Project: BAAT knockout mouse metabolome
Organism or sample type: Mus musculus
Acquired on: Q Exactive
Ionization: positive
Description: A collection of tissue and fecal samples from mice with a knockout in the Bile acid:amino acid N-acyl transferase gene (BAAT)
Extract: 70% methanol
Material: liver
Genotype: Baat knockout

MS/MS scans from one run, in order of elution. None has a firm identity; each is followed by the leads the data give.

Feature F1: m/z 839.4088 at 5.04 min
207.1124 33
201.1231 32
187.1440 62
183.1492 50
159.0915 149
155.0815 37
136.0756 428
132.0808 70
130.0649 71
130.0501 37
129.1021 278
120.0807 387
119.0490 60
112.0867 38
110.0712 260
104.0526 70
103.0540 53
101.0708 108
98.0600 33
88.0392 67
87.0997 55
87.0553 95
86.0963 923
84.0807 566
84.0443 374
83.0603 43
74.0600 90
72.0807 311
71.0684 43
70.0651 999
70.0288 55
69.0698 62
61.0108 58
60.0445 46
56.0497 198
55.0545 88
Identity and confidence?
By mass alone: 159.0915 C10H11N2+, 132.0808 C9H10N+, 130.0649 C9H8N+, 110.0712 C5H8N3+, 103.0540 C8H7+, 101.0708 C4H9N2O+, 88.0392 C3H6NO2+, 87.0553 C3H7N2O+, 86.0963 C5H12N+, 84.0807 C5H10N+, 84.0443 C4H6NO+, 74.0600 C3H8NO+, 72.0807 C4H10N+, 70.0651 C4H8N+, 70.0288 C3H4NO+, 69.0698 C5H9+, 56.0497 C3H6N+, 55.0545 C4H7+. Often a marker: 110.0712 (histidine immonium), 86.0963 (leucine or isoleucine immonium), 84.0807 (lysine or pipecolate immonium); isomers are possible.

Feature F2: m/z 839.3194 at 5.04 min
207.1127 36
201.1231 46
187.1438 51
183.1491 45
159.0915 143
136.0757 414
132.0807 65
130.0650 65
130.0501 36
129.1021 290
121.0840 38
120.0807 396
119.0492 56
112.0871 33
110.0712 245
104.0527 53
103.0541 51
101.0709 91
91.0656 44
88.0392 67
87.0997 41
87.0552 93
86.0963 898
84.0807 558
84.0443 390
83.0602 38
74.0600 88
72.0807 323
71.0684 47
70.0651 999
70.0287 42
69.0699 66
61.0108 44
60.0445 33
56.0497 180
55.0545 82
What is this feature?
By mass alone: 159.0915 C10H11N2+, 132.0807 C9H10N+, 130.0650 C9H8N+, 110.0712 C5H8N3+, 103.0541 C8H7+, 101.0709 C4H9N2O+, 88.0392 C3H6NO2+, 87.0552 C3H7N2O+, 86.0963 C5H12N+, 84.0807 C5H10N+, 84.0443 C4H6NO+, 74.0600 C3H8NO+, 72.0807 C4H10N+, 70.0651 C4H8N+, 69.0699 C5H9+, 56.0497 C3H6N+, 55.0545 C4H7+. Often a marker: 110.0712 (histidine immonium), 86.0963 (leucine or isoleucine immonium), 84.0807 (lysine or pipecolate immonium); isomers are possible.

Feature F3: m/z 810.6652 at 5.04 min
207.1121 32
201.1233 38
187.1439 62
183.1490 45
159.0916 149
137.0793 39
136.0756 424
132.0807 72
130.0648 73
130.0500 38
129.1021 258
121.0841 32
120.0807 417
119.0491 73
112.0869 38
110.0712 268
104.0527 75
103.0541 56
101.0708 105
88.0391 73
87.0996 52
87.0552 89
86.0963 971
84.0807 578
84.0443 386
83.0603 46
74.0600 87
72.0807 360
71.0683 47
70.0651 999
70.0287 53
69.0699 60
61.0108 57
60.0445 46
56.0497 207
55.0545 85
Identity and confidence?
By mass alone: 159.0916 C10H11N2+, 132.0807 C9H10N+, 130.0648 C9H8N+, 110.0712 C5H8N3+, 103.0541 C8H7+, 101.0708 C4H9N2O+, 88.0391 C3H6NO2+, 87.0552 C3H7N2O+, 86.0963 C5H12N+, 84.0807 C5H10N+, 84.0443 C4H6NO+, 74.0600 C3H8NO+, 72.0807 C4H10N+, 70.0651 C4H8N+, 70.0287 C3H4NO+, 69.0699 C5H9+, 56.0497 C3H6N+, 55.0545 C4H7+. Often a marker: 110.0712 (histidine immonium), 86.0963 (leucine or isoleucine immonium), 84.0807 (lysine or pipecolate immonium); isomers are possible.

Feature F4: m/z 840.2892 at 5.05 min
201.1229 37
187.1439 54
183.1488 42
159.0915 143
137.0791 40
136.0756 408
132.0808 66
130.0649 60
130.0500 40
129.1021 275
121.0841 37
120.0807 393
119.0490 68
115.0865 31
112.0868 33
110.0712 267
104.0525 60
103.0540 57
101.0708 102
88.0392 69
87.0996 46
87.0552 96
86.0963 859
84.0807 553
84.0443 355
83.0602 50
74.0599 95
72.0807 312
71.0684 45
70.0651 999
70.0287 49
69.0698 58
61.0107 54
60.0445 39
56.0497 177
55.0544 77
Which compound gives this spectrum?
By mass alone: 159.0915 C10H11N2+, 132.0808 C9H10N+, 130.0649 C9H8N+, 110.0712 C5H8N3+, 103.0540 C8H7+, 101.0708 C4H9N2O+, 88.0392 C3H6NO2+, 87.0552 C3H7N2O+, 86.0963 C5H12N+, 84.0807 C5H10N+, 84.0443 C4H6NO+, 83.0602 C4H7N2+, 74.0599 C3H8NO+, 72.0807 C4H10N+, 70.0651 C4H8N+, 69.0698 C5H9+, 56.0497 C3H6N+, 55.0544 C4H7+. Often a marker: 110.0712 (histidine immonium), 86.0963 (leucine or isoleucine immonium), 84.0807 (lysine or pipecolate immonium); isomers are possible.

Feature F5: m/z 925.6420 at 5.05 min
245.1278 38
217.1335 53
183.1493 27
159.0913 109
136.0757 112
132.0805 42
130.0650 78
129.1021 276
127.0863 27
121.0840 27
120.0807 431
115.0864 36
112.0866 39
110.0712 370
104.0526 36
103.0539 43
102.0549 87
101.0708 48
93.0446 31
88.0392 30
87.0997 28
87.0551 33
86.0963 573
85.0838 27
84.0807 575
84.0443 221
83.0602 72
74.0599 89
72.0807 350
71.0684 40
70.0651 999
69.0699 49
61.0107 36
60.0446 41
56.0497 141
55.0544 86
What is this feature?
By mass alone: 159.0913 C10H11N2+, 130.0650 C9H8N+, 110.0712 C5H8N3+, 102.0549 C4H8NO2+, 86.0963 C5H12N+, 84.0807 C5H10N+, 84.0443 C4H6NO+, 83.0602 C4H7N2+, 74.0599 C3H8NO+, 72.0807 C4H10N+, 70.0651 C4H8N+, 56.0497 C3H6N+, 55.0544 C4H7+. Often a marker: 110.0712 (histidine immonium), 86.0963 (leucine or isoleucine immonium), 84.0807 (lysine or pipecolate immonium); isomers are possible.

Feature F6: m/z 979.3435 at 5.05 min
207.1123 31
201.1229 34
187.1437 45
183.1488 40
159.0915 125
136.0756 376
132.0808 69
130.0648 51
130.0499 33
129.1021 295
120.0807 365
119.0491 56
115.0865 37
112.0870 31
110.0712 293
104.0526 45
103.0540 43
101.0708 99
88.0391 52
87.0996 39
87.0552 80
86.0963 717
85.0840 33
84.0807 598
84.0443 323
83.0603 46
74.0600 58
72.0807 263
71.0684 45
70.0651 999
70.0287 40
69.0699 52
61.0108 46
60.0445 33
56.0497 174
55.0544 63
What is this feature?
By mass alone: 159.0915 C10H11N2+, 132.0808 C9H10N+, 130.0648 C9H8N+, 110.0712 C5H8N3+, 101.0708 C4H9N2O+, 88.0391 C3H6NO2+, 87.0552 C3H7N2O+, 86.0963 C5H12N+, 84.0807 C5H10N+, 84.0443 C4H6NO+, 74.0600 C3H8NO+, 72.0807 C4H10N+, 70.0651 C4H8N+, 69.0699 C5H9+, 56.0497 C3H6N+, 55.0544 C4H7+. Often a marker: 110.0712 (histidine immonium), 86.0963 (leucine or isoleucine immonium), 84.0807 (lysine or pipecolate immonium); isomers are possible.

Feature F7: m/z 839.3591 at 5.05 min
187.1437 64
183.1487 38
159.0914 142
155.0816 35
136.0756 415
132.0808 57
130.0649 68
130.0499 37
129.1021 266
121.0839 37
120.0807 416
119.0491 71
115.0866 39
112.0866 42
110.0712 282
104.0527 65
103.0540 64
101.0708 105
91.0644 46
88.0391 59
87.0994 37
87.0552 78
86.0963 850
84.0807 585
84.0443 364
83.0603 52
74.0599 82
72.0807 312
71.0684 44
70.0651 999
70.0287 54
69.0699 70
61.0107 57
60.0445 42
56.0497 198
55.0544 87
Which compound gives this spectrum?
By mass alone: 159.0914 C10H11N2+, 132.0808 C9H10N+, 130.0649 C9H8N+, 110.0712 C5H8N3+, 103.0540 C8H7+, 101.0708 C4H9N2O+, 88.0391 C3H6NO2+, 87.0552 C3H7N2O+, 86.0963 C5H12N+, 84.0807 C5H10N+, 84.0443 C4H6NO+, 83.0603 C4H7N2+, 74.0599 C3H8NO+, 72.0807 C4H10N+, 70.0651 C4H8N+, 70.0287 C3H4NO+, 69.0699 C5H9+, 56.0497 C3H6N+, 55.0544 C4H7+. Often a marker: 110.0712 (histidine immonium), 86.0963 (leucine or isoleucine immonium), 84.0807 (lysine or pipecolate immonium); isomers are possible.

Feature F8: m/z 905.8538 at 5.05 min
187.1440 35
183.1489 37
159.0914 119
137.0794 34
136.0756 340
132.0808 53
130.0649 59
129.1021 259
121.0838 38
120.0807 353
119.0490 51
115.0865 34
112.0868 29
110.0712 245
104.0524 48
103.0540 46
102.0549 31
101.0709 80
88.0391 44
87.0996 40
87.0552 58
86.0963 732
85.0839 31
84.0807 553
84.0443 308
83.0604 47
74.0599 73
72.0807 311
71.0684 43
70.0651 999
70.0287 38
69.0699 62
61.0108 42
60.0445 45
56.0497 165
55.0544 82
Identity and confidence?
By mass alone: 159.0914 C10H11N2+, 132.0808 C9H10N+, 130.0649 C9H8N+, 110.0712 C5H8N3+, 101.0709 C4H9N2O+, 87.0552 C3H7N2O+, 86.0963 C5H12N+, 84.0807 C5H10N+, 84.0443 C4H6NO+, 74.0599 C3H8NO+, 72.0807 C4H10N+, 70.0651 C4H8N+, 69.0699 C5H9+, 56.0497 C3H6N+, 55.0544 C4H7+. Often a marker: 110.0712 (histidine immonium), 86.0963 (leucine or isoleucine immonium), 84.0807 (lysine or pipecolate immonium); isomers are possible.
